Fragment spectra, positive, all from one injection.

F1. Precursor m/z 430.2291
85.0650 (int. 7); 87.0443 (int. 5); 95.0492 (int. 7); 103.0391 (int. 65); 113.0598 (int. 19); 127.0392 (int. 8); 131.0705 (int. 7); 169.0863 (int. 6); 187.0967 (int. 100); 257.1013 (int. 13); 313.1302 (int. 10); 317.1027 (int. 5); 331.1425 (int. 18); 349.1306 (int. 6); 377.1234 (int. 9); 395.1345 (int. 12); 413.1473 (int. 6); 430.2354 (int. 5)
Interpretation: By mass alone: 169.0863 C9H13O3+, 131.0705 C6H11O3+, 127.0392 C6H7O3+, 113.0598 C6H9O2+, 103.0391 C4H7O3+, 95.0492 C6H7O+, 87.0443 C4H7O2+, 85.0650 C5H9O+. Formula candidates: C17H36NO11+ 0.26. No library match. Retention 3.5 min.

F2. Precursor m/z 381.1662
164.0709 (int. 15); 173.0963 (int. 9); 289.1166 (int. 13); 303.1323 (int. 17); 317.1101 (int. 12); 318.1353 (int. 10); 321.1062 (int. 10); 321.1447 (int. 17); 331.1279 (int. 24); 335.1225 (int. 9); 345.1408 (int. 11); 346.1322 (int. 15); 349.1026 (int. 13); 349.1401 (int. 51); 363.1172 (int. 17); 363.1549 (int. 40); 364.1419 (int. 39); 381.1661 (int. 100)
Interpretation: Neutral losses: H2O to 363.1549, CH4O to 349.1401, C2H4O2 to 321.1447. No formula scored well. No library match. Retention 3.6 min.

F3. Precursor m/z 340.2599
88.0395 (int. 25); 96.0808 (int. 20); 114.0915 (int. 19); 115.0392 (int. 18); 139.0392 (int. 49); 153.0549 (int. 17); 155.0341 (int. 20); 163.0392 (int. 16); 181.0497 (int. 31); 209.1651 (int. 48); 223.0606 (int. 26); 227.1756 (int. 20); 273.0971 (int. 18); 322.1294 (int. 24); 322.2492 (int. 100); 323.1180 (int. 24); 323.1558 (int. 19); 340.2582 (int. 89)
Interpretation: [M+H]+ of C18H33N3O3; best candidate, uncertain: O=C1CCCCCNC(=O)CCCCCNC(=O)CCCCCN1. Likely class: Lactams. This scan alone may not settle the call. (p = 0.63). Retention 3.7 min.
Candidates, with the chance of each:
  0.63 O=C1CCCCCNC(=O)CCCCCNC(=O)CCCCCN1 as [M+H]+
  0.03 6-[6-(6-aminohexanoylamino)hexanoylamino]hexanoic acid, NCCCCCC(=O)NCCCCCC(=O)NCCCCCC(=O)O as [M+H-H2O]+
  0.34 not listed
Peak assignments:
  340.2582 C18H34N3O3+ (precursor)
  322.2492 C18H32N3O2+ (H2O lost)
  227.1756 C12H23N2O2+
  209.1651 C12H21N2O+
  163.0392 C9H7O3+
  153.0549 C8H9O3+
  139.0392 C7H7O3+
  115.0392 C5H7O3+
  114.0915 C6H12NO+
  96.0808 C6H10N+
  88.0395 C3H6NO2+

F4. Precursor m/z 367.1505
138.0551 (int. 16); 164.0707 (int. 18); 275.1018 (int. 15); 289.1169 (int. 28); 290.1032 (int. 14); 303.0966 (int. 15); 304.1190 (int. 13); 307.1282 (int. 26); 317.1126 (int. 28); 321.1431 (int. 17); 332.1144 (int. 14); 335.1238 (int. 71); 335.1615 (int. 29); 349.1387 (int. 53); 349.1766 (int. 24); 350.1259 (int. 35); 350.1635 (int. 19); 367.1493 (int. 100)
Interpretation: The ion is C17H23N2O7+. Retention 3.7 min.

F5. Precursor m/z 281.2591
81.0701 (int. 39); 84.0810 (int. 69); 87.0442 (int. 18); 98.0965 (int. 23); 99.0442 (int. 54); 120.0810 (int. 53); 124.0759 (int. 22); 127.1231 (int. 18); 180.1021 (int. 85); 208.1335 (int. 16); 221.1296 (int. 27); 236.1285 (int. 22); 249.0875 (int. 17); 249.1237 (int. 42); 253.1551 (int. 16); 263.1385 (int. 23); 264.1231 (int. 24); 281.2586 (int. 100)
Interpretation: The ion is C17H33N2O+. This scan alone may not settle the call. Retention 3.7 min.

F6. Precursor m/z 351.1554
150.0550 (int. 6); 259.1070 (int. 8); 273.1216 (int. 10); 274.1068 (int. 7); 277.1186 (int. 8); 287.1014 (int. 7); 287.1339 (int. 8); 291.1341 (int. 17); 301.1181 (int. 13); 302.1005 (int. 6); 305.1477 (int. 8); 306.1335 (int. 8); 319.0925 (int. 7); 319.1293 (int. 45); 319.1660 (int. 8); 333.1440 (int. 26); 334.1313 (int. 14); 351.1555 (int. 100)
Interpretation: Ion formula probably C17H23N2O6+. The call may need more than this one scan. (p = 0.77). Retention 3.8 min.
Peak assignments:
  351.1555 C17H23N2O6+ (precursor)
  333.1440 C17H21N2O5+ (H2O lost)
  319.1293 C16H19N2O5+ (CH4O lost)
  306.1335 C16H20NO5+ (CH3NO lost)
  301.1181 C16H17N2O4+ (CH6O2 lost)
  291.1341 C15H19N2O4+ (C2H4O2 lost)
  277.1186 C14H17N2O4+ (C3H6O2 lost)
  274.1068 C15H16NO4+ (C2H7NO2 lost)
  273.1216 C12H19NO6+•
  150.0550 C8H8NO2+

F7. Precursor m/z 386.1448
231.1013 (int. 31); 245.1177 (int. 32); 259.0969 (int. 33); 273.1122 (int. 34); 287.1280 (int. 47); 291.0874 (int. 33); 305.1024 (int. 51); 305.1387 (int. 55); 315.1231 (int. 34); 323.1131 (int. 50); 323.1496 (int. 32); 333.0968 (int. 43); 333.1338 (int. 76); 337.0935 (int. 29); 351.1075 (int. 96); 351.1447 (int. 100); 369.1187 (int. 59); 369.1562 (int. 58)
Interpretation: The ion is C17H24NO9+. (p = 1.00). Retention 3.8 min.
Peak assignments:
  369.1187 C17H21O9+ (NH3 lost)
  351.1075 C17H19O8+ (H2O + NH3 lost)
  333.0968 C17H17O7+ (2 H2O + NH3 lost)
  323.1131 C16H19O7+ (CH5NO2 lost)
  305.1024 C16H17O6+ (CH7NO3 lost)
  291.0874 C15H15O6+ (C2H9NO3 lost)
  273.1122 C16H17O4+
  259.0969 C15H15O4+
  245.1177 C15H17O3+
  231.1013 C14H15O3+

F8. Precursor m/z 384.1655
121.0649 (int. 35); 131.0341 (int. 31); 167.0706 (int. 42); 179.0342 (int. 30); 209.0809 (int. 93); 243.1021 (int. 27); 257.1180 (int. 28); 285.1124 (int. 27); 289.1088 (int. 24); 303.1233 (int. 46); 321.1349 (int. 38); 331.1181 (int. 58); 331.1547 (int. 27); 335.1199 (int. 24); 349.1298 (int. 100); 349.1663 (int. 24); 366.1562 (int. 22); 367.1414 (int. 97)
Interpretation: The ion is C18H26NO8+. (p = 1.00). Retention 3.8 min.
Peak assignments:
  366.1562 C18H24NO7+ (H2O lost)
  331.1181 C18H19O6+ (2 H2O + NH3 lost)
  303.1233 C17H19O5+ (CH7NO3 lost)
  285.1124 C17H17O4+ (CH9NO4 lost)
  257.1180 C16H17O3+
  243.1021 C15H15O3+
  209.0809 C11H13O4+
  179.0342 C9H7O4+
  167.0706 C9H11O3+
  131.0341 C5H7O4+
  121.0649 C8H9O+

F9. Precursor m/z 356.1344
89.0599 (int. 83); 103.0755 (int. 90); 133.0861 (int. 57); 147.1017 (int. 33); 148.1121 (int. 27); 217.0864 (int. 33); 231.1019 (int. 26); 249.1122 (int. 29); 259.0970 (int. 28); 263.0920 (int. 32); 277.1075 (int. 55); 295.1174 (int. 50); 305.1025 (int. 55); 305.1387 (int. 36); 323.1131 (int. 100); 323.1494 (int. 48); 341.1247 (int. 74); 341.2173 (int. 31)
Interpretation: The ion is C16H22NO8+. This scan alone may not settle the call. (p = 0.92). Retention 3.8 min.
Peak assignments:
  295.1174 C15H19O6+ (CH3NO2 lost)
  277.1075 C15H17O5+ (CH5NO3 lost)
  263.0920 C14H15O5+ (C2H7NO3 lost)
  259.0970 C15H15O4+ (CH7NO4 lost)
  249.1122 C14H17O4+
  231.1019 C14H15O3+
  217.0864 C13H13O3+
  147.1017 C7H15O3+
  133.0861 C6H13O3+
  103.0755 C5H11O2+
  89.0599 C4H9O2+

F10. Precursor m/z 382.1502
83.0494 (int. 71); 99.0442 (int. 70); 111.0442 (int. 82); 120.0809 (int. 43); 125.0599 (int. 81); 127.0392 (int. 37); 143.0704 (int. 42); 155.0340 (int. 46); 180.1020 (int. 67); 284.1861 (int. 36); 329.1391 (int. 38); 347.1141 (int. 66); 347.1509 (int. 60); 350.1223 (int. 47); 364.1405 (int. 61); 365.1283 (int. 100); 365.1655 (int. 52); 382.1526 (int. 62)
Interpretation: The ion is C18H24NO8+. (p = 0.97). Retention 3.8 min.
Peak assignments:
  382.1526 C18H24NO8+ (precursor)
  364.1405 C18H22NO7+ (H2O lost)
  180.1020 C10H14NO2+
  155.0340 C7H7O4+
  143.0704 C7H11O3+
  127.0392 C6H7O3+
  125.0599 C7H9O2+
  120.0809 C8H10N+
  111.0442 C6H7O2+
  99.0442 C5H7O2+
  83.0494 C5H7O+

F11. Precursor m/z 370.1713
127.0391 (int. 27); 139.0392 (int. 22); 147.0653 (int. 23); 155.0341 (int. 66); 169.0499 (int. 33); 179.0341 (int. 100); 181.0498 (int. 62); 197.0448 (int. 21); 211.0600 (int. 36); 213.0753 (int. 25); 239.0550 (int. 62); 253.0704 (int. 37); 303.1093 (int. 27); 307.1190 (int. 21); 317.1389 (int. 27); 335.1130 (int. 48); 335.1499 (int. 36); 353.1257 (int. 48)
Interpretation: Ion C14H28NO10+, likely [M+NH4]+ of C14H24O10; structure open. (p = 0.80). Retention 3.9 min.
Peak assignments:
  253.0704 C12H13O6+
  239.0550 C11H11O6+
  197.0448 C9H9O5+
  181.0498 C9H9O4+
  179.0341 C9H7O4+
  169.0499 C8H9O4+
  155.0341 C7H7O4+
  147.0653 C6H11O4+
  139.0392 C7H7O3+
  127.0391 C6H7O3+

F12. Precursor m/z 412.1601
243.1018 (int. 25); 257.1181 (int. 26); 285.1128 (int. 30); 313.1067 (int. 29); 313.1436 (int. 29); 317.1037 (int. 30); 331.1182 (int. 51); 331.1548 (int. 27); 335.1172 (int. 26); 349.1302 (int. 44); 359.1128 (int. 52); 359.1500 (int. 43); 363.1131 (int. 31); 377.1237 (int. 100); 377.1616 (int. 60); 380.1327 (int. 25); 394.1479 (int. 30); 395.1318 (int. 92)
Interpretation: Ion C19H26NO9+, likely [M+NH4]+ of C19H22O9; structure open. (p = 0.87). Retention 3.9 min.
Peak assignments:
  377.1237 C19H21O8+ (H2O + NH3 lost)
  359.1128 C19H19O7+ (2 H2O + NH3 lost)
  331.1182 C18H19O6+ (CH7NO3 lost)
  313.1067 C18H17O5+ (CH9NO4 lost)
  285.1128 C17H17O4+
  257.1181 C16H17O3+
  243.1018 C15H15O3+

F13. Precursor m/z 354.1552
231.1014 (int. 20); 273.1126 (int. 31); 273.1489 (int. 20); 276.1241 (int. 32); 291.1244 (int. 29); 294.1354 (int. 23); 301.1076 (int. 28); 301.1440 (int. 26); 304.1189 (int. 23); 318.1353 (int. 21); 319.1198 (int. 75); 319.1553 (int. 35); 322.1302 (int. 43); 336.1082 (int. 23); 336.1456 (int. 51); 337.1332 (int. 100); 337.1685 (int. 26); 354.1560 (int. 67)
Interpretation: The ion is C17H24NO7+. Retention 3.9 min.

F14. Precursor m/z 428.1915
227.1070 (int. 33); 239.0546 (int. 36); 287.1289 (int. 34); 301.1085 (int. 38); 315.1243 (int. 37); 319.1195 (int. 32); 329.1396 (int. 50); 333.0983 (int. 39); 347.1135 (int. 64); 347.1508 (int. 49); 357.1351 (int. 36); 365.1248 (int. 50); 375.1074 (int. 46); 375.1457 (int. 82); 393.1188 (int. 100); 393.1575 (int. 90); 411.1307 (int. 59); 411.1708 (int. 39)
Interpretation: Ion C20H30NO9+, likely [M+NH4]+ of C20H26O9; structure open. Retention 3.9 min.

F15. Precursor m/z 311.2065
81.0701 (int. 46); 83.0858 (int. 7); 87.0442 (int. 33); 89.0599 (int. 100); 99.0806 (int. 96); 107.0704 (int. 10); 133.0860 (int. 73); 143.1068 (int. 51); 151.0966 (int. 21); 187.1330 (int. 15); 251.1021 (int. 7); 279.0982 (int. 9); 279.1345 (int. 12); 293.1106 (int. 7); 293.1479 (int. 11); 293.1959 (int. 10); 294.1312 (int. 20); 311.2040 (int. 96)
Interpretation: Neutral losses: H2O to 293.1959. Formula candidates: C14H31O7+ 0.79. If right, neutral C14H30O7, [M+H]+. If C14H31O7+: fragment formulas: 293.1959 C14H29O6+, 151.0966 C6H15O4+, 143.1068 C8H15O2+, 133.0860 C6H13O3+, 107.0704 C4H11O3+, 99.0806 C6H11O+, 89.0599 C4H9O2+, 87.0442 C4H7O2+, 83.0858 C6H11+, 81.0701 C6H9+. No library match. Retention 4.0 min.

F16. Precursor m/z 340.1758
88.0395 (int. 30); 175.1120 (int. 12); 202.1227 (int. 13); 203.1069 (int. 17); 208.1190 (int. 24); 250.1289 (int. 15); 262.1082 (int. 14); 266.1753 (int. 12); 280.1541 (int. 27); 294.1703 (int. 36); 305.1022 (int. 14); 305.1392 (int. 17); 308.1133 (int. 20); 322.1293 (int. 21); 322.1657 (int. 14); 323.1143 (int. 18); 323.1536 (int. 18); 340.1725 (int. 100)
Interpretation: Neutral losses: H2O to 322.1657, H2O + NH3 to 305.1392, CH2O2 to 294.1703, C2H4O2 to 280.1541. Formula candidates: C17H26NO6+ 0.88. If right, neutral C17H25NO6, [M+H]+. If C17H26NO6+: fragment formulas: 322.1657 C17H24NO5+, 305.1392 C17H21O5+, 294.1703 C16H24NO4+, 280.1541 C15H22NO4+, 266.1753 C15H24NO3+, 262.1082 C14H16NO4+, 250.1289 C10H20NO6+, 208.1190 C8H18NO5+, 203.1069 C13H15O2+, 202.1227 C13H16NO+, 175.1120 C12H15O+, 88.0395 C3H6NO2+. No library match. Retention 4.0 min.

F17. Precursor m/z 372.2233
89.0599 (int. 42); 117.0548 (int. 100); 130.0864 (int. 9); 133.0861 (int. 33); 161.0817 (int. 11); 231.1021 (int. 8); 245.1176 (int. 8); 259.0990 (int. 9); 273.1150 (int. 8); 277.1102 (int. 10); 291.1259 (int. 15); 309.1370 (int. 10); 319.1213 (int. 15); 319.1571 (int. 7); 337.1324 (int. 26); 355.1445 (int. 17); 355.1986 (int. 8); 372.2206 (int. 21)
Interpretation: Tentatively COC(=O)COCCOCCOCCOCCOCCOCCO or a related isomer (C15H30O9, [M+NH4]+). Likely class: Carboxylic acids and derivatives. (p = 0.51). Retention 4.0 min.
Candidates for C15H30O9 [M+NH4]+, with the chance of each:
  0.17 COC(=O)COCCOCCOCCOCCOCCOCCO
  0.04 O=C(O)CCOCCOCCOCCOCCOCCOCCO
  0.79 not listed
Peak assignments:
  372.2206 C15H34NO9+ (precursor)
  161.0817 C7H13O4+
  133.0861 C6H13O3+
  117.0548 C5H9O3+
  89.0599 C4H9O2+

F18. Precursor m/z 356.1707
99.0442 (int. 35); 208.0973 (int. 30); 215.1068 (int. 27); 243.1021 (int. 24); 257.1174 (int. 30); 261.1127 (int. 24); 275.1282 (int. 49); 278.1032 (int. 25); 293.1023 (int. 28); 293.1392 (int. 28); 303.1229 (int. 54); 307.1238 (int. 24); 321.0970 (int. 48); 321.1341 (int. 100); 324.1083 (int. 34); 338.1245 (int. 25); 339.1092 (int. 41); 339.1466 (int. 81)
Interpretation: Neutral losses: H2O + NH3 to 321.1341. By mass alone: 99.0442 C5H7O2+. No formula scored well. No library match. Retention 4.0 min.

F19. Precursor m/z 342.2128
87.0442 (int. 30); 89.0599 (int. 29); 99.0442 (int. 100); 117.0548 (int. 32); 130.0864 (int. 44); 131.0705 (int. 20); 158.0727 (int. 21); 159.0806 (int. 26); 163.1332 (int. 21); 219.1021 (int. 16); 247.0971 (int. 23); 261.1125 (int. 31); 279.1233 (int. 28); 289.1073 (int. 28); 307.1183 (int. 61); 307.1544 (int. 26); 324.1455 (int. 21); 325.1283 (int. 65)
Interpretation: The ion is C14H32NO8+. This scan alone may not settle the call. Much of the strong signal is not assigned to this ion. Retention 4.1 min.

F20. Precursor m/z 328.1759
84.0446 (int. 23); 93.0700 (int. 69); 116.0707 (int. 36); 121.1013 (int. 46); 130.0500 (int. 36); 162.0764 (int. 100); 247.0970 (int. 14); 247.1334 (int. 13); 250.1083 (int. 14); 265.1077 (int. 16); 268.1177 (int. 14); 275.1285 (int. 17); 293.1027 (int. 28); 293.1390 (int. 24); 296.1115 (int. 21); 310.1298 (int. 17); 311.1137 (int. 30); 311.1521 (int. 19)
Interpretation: Ion C16H26NO6+, likely [M+H]+ of C16H25NO6; structure open. (p = 0.85). Retention 4.1 min.
Candidates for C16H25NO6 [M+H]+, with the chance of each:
  0.10 COC(=O)CCC(NCC=C(C)CCC=C(C)C(=O)O)C(=O)O (in silico)
  0.90 not listed
Peak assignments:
  293.1390 C16H21O5+ (H2O + NH3 lost)
  275.1285 C16H19O4+ (2 H2O + NH3 lost)
  268.1177 C13H18NO5+ (C3H8O lost)
  265.1077 C14H17O5+ (C2H9NO lost)
  250.1083 C13H16NO4+ (C3H10O2 lost)
  247.1334 C15H19O3+ (CH7NO3 lost)
  247.0970 C14H15O4+ (C2H11NO2 lost)
  162.0764 C6H12NO4+
  130.0500 C5H8NO3+
  121.1013 C9H13+
  116.0707 C5H10NO2+
  93.0700 C7H9+
  84.0446 C4H6NO+

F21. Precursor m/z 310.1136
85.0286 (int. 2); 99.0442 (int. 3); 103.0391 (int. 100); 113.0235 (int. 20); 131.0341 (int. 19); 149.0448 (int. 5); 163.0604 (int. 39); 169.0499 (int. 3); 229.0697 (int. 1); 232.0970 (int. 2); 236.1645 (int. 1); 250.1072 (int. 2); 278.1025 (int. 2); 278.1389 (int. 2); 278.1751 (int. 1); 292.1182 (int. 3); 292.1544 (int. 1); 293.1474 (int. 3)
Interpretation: Ion C11H20NO9+, likely [M+NH4]+ of C11H16O9; structure open. (p = 0.88). Retention 4.2 min.
Peak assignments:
  163.0604 C6H11O5+
  149.0448 C5H9O5+
  131.0341 C5H7O4+
  113.0235 C5H5O3+
  103.0391 C4H7O3+

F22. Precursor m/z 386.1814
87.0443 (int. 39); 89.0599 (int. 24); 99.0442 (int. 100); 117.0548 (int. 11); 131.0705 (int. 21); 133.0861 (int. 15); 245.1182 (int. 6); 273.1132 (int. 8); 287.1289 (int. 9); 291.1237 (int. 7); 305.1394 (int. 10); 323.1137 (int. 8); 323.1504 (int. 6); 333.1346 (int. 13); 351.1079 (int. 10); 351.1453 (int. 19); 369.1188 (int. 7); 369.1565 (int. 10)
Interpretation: Ion C18H28NO8+, likely [M+NH4]+ of C18H24O8; structure open. This scan alone may not settle the call. (p = 0.90). Retention 4.3 min.
Peak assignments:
  351.1453 C18H23O7+ (H2O + NH3 lost)
  333.1346 C18H21O6+ (2 H2O + NH3 lost)
  323.1137 C16H19O7+ (C2H9NO lost)
  305.1394 C17H21O5+ (CH7NO3 lost)
  291.1237 C16H19O5+ (C2H9NO3 lost)
  287.1289 C17H19O4+ (CH9NO4 lost)
  273.1132 C16H17O4+
  245.1182 C15H17O3+
  133.0861 C6H13O3+
  131.0705 C6H11O3+
  117.0548 C5H9O3+
  99.0442 C5H7O2+
  89.0599 C4H9O2+
  87.0443 C4H7O2+

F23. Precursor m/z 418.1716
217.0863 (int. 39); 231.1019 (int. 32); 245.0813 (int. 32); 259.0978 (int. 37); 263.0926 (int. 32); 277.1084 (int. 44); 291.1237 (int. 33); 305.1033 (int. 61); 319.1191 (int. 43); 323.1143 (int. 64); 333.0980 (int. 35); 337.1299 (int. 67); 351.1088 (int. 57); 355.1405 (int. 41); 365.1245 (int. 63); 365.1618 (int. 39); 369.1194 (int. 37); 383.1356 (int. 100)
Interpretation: Ion C18H28NO10+, likely [M+NH4]+ of C18H24O10; structure open. Retention 4.3 min.

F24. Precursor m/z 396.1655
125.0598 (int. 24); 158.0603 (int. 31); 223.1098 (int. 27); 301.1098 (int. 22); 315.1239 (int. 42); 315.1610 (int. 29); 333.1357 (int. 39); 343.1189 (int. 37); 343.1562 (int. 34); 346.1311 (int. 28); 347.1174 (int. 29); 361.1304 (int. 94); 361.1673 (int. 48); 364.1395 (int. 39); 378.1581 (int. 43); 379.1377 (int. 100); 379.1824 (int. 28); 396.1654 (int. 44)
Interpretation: The ion is C19H26NO8+. Retention 4.4 min.

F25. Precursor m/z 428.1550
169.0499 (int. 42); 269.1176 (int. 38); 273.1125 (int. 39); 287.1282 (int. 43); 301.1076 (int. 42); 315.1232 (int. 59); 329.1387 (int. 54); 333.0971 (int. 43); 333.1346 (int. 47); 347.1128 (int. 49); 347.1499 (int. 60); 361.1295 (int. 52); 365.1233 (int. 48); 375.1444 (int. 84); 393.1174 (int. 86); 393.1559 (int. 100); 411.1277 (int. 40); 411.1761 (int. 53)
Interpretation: Ion C19H26NO10+, likely [M+NH4]+ of C19H22O10; structure open. (p = 0.95). Retention 4.4 min.
Peak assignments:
  393.1174 C19H21O9+ (H2O + NH3 lost)
  365.1233 C18H21O8+ (CH5NO2 lost)
  347.1128 C18H19O7+ (CH7NO3 lost)
  333.1346 C18H21O6+ (CH5NO4 lost)
  333.0971 C17H17O7+ (C2H9NO3 lost)
  315.1232 C18H19O5+
  301.1076 C17H17O5+
  287.1282 C17H19O4+
  273.1125 C16H17O4+
  269.1176 C17H17O3+
  169.0499 C8H9O4+

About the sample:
Source given for the study: Ocean Environmental Samples
Mass spectrometer: Q Exactive
Sample: method: Q Exactive; setting: ocean, CCE P2107 cruise
Dataset: 220420 CCEP2107JA EnvMetabOrbi
